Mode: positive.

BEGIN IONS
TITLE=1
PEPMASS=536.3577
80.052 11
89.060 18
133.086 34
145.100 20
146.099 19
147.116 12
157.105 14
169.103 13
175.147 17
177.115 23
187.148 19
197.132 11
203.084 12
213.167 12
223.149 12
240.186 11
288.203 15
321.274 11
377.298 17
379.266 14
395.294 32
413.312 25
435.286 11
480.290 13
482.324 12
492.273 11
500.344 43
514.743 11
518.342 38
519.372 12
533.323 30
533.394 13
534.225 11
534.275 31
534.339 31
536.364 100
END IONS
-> Best ion formula, uncertain: C30H50NO7+. The call may need more than this one scan. Retention 4.6 min.

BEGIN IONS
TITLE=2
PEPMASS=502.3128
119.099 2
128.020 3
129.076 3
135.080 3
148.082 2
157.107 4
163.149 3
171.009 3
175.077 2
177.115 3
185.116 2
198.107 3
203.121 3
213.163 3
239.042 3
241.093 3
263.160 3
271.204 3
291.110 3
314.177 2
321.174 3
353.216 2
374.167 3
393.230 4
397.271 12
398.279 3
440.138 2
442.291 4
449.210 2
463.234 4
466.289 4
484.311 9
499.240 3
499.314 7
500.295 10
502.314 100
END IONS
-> Fragments: 397.271 C24H38NaO3+, 393.230 C22H33O6+. Best ion formula, uncertain: C27H45NNaO6+. Retention 4.7 min.

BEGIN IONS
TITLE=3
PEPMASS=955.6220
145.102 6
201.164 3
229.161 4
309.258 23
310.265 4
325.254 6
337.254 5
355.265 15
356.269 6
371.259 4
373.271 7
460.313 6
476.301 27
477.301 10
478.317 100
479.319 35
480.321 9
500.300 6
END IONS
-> Best ion formula, uncertain: C54H87N2O12+. Estimated probability 0.51. Retention 4.4 min.

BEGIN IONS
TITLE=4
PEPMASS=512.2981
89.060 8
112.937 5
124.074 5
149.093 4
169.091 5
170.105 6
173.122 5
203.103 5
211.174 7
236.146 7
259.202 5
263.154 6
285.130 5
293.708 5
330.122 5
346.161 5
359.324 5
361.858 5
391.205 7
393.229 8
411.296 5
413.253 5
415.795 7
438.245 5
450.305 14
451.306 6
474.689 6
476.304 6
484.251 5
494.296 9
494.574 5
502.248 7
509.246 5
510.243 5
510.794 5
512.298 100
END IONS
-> Composition C28H43NNaO6+; not identified further. Another ion of the same compound would help confirm this. Retention 4.6 min.

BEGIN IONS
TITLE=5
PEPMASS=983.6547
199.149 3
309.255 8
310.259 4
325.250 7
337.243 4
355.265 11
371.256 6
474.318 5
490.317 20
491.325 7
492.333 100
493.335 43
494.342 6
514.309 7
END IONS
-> Main product ions: 492.333 C28H46NO6+, 490.317 C28H44NO6+, 355.265 C24H35O2+. Best ion formula, uncertain: C56H91N2O12+. Estimated probability 0.64. Retention 4.5 min.

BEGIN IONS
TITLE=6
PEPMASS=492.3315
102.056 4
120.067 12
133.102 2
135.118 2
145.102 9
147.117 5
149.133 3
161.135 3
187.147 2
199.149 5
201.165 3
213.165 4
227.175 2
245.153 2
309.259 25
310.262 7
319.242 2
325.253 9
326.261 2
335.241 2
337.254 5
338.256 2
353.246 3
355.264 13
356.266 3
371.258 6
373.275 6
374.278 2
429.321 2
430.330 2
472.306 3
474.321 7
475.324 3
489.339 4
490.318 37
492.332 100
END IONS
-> Fragment formulas: 355.264 C24H35O2+, 309.259 C23H33+, 145.102 C11H13+, 120.067 C4H10NO3+. C28H46NO6+; most likely C28H45NO6 as [M+H]+. No structure assigned. Class: Steroids and steroid derivatives. Estimated probability 0.95. Retention 4.5 min.

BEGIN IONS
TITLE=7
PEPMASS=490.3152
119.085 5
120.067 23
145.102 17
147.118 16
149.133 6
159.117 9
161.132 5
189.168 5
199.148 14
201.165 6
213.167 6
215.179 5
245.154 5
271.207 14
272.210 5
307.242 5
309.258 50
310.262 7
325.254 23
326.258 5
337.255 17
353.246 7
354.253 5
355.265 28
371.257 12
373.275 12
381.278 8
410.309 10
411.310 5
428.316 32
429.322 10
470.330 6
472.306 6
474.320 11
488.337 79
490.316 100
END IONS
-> Assigned ions: 428.316 C27H42NO3+, 355.265 C24H35O2+, 309.258 C23H33+, 120.067 C4H10NO3+. Composition C28H44NO6+; not identified further. Class: Steroids and steroid derivatives. Estimated probability 0.99. Retention 4.6 min.

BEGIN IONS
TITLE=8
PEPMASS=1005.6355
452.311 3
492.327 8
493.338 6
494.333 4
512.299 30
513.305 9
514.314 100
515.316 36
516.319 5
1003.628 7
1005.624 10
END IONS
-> C56H90N2NaO12+; most likely C28H45NO6 as [2M+Na]+. No structure assigned. Class: Steroids and steroid derivatives. Another ion of the same compound would help confirm this. Estimated probability 0.84. Retention 4.5 min.

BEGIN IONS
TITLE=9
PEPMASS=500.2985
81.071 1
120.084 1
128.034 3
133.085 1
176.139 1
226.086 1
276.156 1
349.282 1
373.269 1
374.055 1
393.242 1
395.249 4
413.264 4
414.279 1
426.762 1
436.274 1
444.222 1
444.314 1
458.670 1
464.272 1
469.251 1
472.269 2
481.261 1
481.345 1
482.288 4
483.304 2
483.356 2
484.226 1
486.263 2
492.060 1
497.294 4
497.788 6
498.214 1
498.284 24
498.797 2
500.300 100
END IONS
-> Main product ions: 482.288 C27H41NNaO5+, 472.269 C25H39NNaO6+, 436.274 C24H38NO6+. Best ion formula, uncertain: C27H43NNaO6+. Retention 4.4 min.

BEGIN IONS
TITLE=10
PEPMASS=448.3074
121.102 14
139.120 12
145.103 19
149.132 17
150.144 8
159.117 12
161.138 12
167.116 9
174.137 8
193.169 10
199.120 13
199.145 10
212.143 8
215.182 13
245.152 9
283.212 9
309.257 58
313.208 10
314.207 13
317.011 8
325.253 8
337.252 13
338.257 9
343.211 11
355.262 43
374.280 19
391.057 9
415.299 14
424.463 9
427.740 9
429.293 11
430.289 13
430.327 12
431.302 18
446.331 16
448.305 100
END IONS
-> Best ion formula, uncertain: C26H42NO5+. A better scan would help confirm this. Retention 4.6 min.

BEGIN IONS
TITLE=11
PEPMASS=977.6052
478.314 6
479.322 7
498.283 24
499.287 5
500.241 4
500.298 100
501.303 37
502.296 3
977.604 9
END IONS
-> C54H86N2NaO12+; most likely C27H43NO6 as [2M+Na]+. No structure assigned. Class: Steroids and steroid derivatives. Another ion of the same compound would help confirm this. Estimated probability 0.90. Retention 4.4 min.

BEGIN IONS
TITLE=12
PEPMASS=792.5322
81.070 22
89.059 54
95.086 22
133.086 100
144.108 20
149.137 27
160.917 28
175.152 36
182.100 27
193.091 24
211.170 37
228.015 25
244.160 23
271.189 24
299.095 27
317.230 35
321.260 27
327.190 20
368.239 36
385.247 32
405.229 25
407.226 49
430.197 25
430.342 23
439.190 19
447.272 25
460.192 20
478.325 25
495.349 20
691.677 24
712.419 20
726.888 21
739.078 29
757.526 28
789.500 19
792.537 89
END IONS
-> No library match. No confident formula. Small ions: 95.086 C7H11+, 89.059 C4H9O2+, 81.070 C6H9+. Commonly read as 89.059 (polyethylene glycol unit), though other structures fit. Retention 4.7 min.

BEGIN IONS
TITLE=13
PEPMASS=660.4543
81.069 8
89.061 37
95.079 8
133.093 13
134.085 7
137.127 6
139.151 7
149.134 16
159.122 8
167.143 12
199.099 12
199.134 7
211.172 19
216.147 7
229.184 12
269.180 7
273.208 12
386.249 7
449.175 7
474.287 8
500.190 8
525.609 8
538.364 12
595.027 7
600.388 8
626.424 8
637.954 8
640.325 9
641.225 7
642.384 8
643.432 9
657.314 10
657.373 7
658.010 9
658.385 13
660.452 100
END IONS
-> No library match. No confident formula. Losses from the precursor: NH3 to 643.432. Small ions: 89.061 C4H9O2+. Commonly read as 89.061 (polyethylene glycol unit), though other structures fit. Retention 4.6 min.

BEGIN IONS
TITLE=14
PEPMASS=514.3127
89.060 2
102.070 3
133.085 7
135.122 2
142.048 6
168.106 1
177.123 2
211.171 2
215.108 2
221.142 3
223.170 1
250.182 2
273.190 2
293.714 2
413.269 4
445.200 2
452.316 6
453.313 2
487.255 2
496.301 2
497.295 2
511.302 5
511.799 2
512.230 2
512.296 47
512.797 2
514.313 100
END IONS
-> Best ion formula, uncertain: C28H45NNaO6+. A better scan would help confirm this. Retention 4.5 min.

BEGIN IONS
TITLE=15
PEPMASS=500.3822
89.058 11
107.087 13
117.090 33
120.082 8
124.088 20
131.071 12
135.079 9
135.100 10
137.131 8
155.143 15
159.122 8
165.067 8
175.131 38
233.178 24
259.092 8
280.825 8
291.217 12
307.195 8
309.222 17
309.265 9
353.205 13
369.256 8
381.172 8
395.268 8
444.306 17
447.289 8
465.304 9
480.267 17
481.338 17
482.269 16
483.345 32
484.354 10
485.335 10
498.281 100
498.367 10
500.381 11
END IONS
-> Best ion formula, uncertain: C24H54NO9+. A better scan would help confirm this. Retention 4.4 min.

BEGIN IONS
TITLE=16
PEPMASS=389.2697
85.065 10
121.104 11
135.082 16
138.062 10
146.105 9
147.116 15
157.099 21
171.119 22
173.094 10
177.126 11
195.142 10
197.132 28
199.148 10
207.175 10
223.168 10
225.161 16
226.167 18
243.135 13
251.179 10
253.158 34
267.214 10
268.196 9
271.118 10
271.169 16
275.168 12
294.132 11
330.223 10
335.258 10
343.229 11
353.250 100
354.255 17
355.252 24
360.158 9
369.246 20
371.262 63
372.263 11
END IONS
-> Composition C24H37O4+; not identified further. Retention 4.4 min.

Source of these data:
Source: Homo sapiens
Acquired on: maXis
Study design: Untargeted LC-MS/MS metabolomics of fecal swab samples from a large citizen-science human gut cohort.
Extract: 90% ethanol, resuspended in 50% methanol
Clinical group: unhealthy (not otherwise specified)
Material: feces
Project: AmericanGut3K dataset
